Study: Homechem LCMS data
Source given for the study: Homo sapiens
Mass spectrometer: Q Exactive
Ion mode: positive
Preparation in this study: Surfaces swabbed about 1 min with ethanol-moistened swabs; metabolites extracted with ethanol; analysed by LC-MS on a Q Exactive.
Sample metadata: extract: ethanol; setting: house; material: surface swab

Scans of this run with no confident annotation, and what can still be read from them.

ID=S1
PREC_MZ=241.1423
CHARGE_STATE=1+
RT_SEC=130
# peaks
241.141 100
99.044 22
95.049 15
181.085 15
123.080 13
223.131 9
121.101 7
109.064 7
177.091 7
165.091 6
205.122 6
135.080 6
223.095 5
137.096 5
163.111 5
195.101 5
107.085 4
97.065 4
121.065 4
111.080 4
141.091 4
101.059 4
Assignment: Neutral losses: H2O to 223.131, 2 H2O to 205.122, C2H6O to 195.101. Candidate ion formulas, none certain: C13H21O4+ (score 0.85, explains 90%). If right, neutral C13H20O4, [M+H]+. Assuming C13H21O4+: fragment formulas: 99.044 C5H7O2+, 95.049 C6H7O+. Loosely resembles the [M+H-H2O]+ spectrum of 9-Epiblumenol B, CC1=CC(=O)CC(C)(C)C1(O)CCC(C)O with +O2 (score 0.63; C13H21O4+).

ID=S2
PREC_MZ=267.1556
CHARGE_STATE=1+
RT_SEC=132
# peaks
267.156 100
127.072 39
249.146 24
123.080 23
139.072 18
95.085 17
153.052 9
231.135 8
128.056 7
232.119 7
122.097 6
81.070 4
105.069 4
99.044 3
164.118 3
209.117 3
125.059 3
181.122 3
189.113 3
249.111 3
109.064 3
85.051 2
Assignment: Neutral losses: H2O to 249.146, H2O + NH3 to 232.119, 2 H2O to 231.135. Candidate ion formulas, none certain: C11H19N6O2+ (score 0.77, explains 91%). If right, neutral C11H18N6O2, [M+H]+. Assuming C11H19N6O2+: fragment formulas: 249.146 C11H17N6O+, 232.119 C11H14N5O+, 231.135 C11H15N6+, 95.085 C7H11+.

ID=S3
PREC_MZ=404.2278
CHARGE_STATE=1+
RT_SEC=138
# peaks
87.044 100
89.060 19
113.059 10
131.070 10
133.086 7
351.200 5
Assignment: C19H34NO8+; most likely C19H30O8 as [M+NH4]+. No structure assigned. This scan alone may not settle the call.
Ranked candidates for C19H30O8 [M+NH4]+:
  CC(=O)C=C(O)C1=C(C)CC(OC2OC(CO)C(O)C(O)C2O)CC1(C)C 0.20
  CC(=O)C=CC12OC1(C)CC(OC1OC(CO)C(O)C(O)C1O)CC2(C)C 0.08
  Sonchuionoside C, CC(=O)C=CC1=C(C)C(O)C(OC2OC(CO)C(O)C(O)C2O)CC1(C)C 0.05
  Citroside A, CC(=O)C=C=C1C(C)(C)CC(O)CC1(C)OC1OC(CO)C(O)C(O)C1O 0.04
  none of these 0.63

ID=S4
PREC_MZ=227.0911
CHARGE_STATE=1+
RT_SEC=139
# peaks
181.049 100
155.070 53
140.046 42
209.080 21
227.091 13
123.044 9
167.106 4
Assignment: Neutral losses: H2O to 209.080, C2H6O to 181.049. Tentatively COc1cc(C(=O)CCO)cc(OC)c1O or a related isomer (C11H14O5, [M+H]+).
Ranked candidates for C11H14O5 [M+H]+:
  COc1cc(C(=O)CCO)cc(OC)c1O 0.40
  none of these 0.60

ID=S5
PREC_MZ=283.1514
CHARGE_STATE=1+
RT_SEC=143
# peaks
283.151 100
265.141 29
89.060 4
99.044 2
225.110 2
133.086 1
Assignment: Neutral losses: H2O to 265.141. C13H24NaO5+; most likely C13H24O5 as [M+Na]+. No structure assigned.

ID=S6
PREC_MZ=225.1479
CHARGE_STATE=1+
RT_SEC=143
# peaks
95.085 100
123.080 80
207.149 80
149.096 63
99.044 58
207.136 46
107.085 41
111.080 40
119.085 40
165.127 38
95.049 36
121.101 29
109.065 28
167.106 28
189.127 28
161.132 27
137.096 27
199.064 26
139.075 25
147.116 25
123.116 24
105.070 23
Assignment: Neutral losses: 2 H2O to 189.127, C2H4O2 to 165.127, CH2O2 + H2O to 161.132. Fragment formulas: 123.080 C8H11O+, 95.085 C7H11+. C13H21O3+; most likely C13H20O3 as [M+H]+. No structure assigned.

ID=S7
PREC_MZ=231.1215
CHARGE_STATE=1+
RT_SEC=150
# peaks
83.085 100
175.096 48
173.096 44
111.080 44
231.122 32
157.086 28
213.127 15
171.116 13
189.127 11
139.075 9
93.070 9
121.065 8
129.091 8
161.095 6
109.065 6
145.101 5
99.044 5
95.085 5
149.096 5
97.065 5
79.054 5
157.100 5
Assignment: Tentative composition C11H19O5+. This scan alone may not settle the call.
Ranked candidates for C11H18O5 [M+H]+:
  8-(oxiran-2-ylmethoxy)-8-oxooctanoic acid, O=C(O)CCCCCCC(=O)OCC1CO1 0.18
  none of these 0.82

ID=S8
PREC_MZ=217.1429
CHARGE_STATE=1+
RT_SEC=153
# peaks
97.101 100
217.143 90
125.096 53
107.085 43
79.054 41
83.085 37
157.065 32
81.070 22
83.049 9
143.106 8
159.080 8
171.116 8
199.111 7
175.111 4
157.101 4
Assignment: Tentatively the lipid MG 8:0;O (C11H22O5, [M+H-H2O]+).

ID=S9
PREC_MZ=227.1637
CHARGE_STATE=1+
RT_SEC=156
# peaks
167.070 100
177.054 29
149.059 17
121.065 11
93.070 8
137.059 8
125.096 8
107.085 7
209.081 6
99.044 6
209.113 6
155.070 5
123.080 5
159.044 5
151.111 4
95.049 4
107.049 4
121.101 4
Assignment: Composition C13H23O3+; not identified further. This scan alone may not settle the call. Much of the strong signal is not assigned to this ion.

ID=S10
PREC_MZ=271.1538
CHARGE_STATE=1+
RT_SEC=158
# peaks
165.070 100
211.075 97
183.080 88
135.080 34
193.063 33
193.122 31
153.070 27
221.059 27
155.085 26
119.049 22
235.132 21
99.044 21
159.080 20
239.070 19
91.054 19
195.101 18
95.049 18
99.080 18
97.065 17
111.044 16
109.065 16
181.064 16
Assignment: Neutral losses: 2 H2O to 235.132. Composition C14H23O5+; not identified further. This scan alone may not settle the call.

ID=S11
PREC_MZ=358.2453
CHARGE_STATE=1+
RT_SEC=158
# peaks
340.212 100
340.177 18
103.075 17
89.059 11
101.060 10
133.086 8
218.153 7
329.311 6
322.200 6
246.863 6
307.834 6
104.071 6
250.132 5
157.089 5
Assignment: By mass alone: 133.086 C6H13O3+, 104.071 C4H10NO2+, 103.075 C5H11O2+, 101.060 C5H9O2+, 89.059 C4H9O2+.

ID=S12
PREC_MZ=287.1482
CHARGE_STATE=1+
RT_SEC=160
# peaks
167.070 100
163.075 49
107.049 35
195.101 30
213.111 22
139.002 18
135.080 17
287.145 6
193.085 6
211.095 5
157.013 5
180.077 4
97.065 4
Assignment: Tentatively COc1cc(CCCO)cc(OC)c1OC(CO)CO (C14H22O6, [M+H]+).
Ranked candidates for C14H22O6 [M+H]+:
  COc1cc(CCCO)cc(OC)c1OC(CO)CO 0.67
  none of these 0.33

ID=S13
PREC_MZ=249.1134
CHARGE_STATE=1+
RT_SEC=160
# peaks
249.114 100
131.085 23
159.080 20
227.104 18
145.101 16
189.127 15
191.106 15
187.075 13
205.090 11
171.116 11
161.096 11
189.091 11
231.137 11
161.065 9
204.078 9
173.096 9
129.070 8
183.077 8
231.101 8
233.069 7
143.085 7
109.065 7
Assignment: By mass alone: 171.116 C13H15+, 145.101 C11H13+, 143.085 C11H11+, 131.085 C10H11+, 129.070 C10H9+.

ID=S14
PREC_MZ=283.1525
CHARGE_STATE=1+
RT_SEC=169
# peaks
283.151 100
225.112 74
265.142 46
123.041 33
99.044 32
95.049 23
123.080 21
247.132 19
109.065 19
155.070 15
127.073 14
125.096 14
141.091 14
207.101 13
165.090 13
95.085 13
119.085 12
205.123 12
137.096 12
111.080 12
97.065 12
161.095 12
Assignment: Neutral losses: H2O to 265.142, 2 H2O to 247.132, C6H10O4 to 137.096. By mass alone: 155.070 C8H11O3+, 123.080 C8H11O+, 109.065 C7H9O+, 99.044 C5H7O2+, 95.049 C6H7O+.

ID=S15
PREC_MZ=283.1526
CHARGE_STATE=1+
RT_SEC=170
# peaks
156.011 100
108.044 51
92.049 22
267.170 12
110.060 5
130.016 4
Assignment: Tentative composition C15H23O5+. This scan alone may not settle the call. Much of the strong signal is not assigned to this ion.
